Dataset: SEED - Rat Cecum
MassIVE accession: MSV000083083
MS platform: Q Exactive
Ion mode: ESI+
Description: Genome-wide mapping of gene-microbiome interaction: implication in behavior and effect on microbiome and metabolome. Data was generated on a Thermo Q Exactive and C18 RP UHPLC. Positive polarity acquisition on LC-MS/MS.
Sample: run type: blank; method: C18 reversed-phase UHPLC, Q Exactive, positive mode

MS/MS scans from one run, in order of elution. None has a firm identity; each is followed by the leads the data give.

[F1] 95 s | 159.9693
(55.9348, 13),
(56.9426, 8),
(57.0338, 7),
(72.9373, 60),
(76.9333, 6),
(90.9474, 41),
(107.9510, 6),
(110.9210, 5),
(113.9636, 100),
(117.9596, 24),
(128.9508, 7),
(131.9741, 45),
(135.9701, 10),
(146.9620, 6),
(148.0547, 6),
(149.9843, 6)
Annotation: Reads as inorganic or metal-containing ion. Confidence 0.80.

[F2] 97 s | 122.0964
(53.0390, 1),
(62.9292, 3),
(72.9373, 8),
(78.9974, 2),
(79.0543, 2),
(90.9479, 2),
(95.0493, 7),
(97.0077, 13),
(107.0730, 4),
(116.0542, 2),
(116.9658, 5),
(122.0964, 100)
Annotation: Tentative composition C8H12N+.

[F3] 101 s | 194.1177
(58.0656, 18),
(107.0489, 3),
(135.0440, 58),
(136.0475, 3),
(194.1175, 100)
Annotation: Tentatively (4-carboxyphenyl)methyl-trimethylazanium, C[N+](C)(C)Cc1ccc(C(=O)O)cc1 or a related isomer (C11H16NO2, [M]+). Confidence 0.52.
Annotated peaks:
- 58.0656: C3H8N+
- 107.0489: C7H7O+
- 135.0440: C8H7O2+
- 194.1175: precursor
Chance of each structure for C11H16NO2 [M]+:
- (4-carboxyphenyl)methyl-trimethylazanium, C[N+](C)(C)Cc1ccc(C(=O)O)cc1 (0.35)
- (3-carboxyphenyl)methyl-trimethylazanium, C[N+](C)(C)Cc1cccc(C(=O)O)c1 (0.06)
- other (0.59)

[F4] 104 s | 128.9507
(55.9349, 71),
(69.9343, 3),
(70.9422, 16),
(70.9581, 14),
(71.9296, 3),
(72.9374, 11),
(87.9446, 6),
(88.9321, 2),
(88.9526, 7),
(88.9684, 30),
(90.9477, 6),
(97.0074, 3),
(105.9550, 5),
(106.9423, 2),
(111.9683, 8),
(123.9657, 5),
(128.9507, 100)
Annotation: Reads as inorganic or metal-containing ion. Confidence 0.80.

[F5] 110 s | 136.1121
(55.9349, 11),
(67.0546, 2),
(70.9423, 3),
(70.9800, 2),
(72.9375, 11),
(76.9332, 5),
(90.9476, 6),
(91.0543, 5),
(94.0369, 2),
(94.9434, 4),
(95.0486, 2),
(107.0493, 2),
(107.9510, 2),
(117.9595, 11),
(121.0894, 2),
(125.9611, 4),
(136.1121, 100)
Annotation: Tentative composition C9H14N+.

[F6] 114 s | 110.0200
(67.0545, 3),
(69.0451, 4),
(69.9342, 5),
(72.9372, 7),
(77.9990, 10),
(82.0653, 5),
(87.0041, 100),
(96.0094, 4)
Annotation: Probably not a sample metabolite as such: magnesium adduct ion, MgC2H4N3O+. A better scan would help confirm this. Confidence 0.90.

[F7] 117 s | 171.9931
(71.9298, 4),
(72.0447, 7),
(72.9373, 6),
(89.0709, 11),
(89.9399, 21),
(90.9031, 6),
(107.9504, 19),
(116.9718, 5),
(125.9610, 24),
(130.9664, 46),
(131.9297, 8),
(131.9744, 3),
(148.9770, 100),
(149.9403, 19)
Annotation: Reads as inorganic or metal-containing ion. Confidence 0.80.

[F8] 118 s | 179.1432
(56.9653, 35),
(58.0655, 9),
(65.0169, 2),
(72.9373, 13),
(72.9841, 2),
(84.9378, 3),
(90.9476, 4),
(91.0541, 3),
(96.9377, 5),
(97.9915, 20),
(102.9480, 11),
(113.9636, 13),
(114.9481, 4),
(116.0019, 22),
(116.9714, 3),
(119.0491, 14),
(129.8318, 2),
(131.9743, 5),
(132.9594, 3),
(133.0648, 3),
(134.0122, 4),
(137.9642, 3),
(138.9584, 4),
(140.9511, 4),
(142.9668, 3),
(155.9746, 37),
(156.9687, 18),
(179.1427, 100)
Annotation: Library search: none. No formula scored well.

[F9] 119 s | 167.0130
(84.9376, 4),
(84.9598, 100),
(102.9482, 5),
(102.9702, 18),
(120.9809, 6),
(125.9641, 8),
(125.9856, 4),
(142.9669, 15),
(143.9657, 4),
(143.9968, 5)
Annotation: Reads as inorganic or metal-containing ion. Confidence 0.80.

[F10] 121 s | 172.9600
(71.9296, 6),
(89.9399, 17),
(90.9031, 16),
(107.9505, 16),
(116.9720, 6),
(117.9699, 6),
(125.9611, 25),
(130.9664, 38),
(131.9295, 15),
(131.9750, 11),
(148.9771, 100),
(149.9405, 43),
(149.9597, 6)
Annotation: Reads as inorganic or metal-containing ion. Confidence 0.80.

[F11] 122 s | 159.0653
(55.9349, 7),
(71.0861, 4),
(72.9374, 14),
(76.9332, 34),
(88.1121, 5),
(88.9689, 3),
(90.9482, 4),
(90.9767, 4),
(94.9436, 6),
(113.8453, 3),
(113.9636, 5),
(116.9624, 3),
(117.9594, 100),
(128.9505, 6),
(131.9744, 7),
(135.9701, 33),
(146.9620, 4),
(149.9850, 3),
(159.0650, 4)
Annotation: Reads as inorganic or metal-containing ion. Confidence 0.80.

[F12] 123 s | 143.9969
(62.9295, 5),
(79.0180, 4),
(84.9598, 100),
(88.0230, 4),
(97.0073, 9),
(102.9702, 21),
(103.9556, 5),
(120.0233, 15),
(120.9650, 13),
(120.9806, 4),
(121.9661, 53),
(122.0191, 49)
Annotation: Reads as inorganic or metal-containing ion. A better scan would help confirm this. Confidence 0.78.

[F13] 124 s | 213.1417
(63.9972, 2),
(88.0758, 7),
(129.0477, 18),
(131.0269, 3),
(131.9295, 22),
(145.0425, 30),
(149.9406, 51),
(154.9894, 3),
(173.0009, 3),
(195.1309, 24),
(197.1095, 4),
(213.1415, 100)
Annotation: Reads as inorganic or metal-containing ion. A better scan would help confirm this. Confidence 0.78.

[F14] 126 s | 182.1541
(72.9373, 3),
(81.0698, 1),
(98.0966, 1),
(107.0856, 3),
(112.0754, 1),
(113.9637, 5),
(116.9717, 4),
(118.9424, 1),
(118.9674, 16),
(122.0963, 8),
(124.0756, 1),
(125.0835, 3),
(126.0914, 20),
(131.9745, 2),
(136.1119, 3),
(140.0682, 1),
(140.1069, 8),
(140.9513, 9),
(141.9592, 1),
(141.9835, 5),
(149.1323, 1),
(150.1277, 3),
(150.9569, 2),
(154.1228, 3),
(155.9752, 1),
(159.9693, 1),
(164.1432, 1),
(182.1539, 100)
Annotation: Ion formula C11H20NO+; adduct and structure open. A better scan would help confirm this. Confidence 0.98.
Annotated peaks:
- 81.0698: C6H9+
- 107.0856: C8H11+
- 122.0963: C8H12N+
- 124.0756: C7H10NO+
- 126.0914: C7H12NO+
- 136.1119: C9H14N+
- 140.1069: C8H14NO+
- 150.1277: C10H16N+
- 154.1228: C9H16NO+
- 164.1432: C11H18N+
- 182.1539: precursor

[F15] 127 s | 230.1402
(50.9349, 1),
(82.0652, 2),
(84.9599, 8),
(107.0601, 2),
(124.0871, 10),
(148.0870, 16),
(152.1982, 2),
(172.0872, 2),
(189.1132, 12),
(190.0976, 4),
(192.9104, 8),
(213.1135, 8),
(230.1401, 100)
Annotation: Tentative composition C12H16N5+. Confidence 0.66.
Annotated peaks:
- 82.0652: C5H8N+
- 107.0601: C6H7N2+
- 124.0871: C6H10N3+
- 148.0870: C8H10N3+
- 172.0872: C10H10N3+
- 189.1132: C10H13N4+
- 213.1135: C12H13N4+
- 230.1401: precursor

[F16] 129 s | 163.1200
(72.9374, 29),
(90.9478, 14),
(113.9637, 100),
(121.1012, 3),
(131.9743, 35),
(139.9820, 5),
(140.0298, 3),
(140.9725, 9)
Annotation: Reads as inorganic or metal-containing ion. Confidence 0.80.

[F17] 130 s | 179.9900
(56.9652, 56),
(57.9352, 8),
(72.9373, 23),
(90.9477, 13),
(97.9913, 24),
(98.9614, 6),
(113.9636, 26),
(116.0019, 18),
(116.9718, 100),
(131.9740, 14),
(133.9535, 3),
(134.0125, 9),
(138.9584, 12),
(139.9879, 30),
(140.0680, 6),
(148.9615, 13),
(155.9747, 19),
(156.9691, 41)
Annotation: Reads as inorganic or metal-containing ion. Confidence 0.80.

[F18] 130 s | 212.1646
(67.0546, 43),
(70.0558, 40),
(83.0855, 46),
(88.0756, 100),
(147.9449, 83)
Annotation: C12H22NO2+; most likely C12H21NO2 as [M+H]+. No structure assigned. Confidence 0.84.
Annotated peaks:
- 67.0546: C5H7+
- 83.0855: C6H11+
- 88.0756: C4H10NO+
Chance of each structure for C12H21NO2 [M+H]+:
- N-cyclohexyl-N-(3-oxobutan-2-yl)acetamide, CC(=O)C(C)N(C(C)=O)C1CCCCC1 (0.15)
- other (0.85)

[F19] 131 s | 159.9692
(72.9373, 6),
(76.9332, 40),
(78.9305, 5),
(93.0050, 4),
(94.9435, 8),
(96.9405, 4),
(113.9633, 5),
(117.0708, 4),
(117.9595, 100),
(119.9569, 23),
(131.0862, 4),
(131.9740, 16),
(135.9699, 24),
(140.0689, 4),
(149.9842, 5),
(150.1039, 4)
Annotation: Reads as inorganic or metal-containing ion. Confidence 0.80.
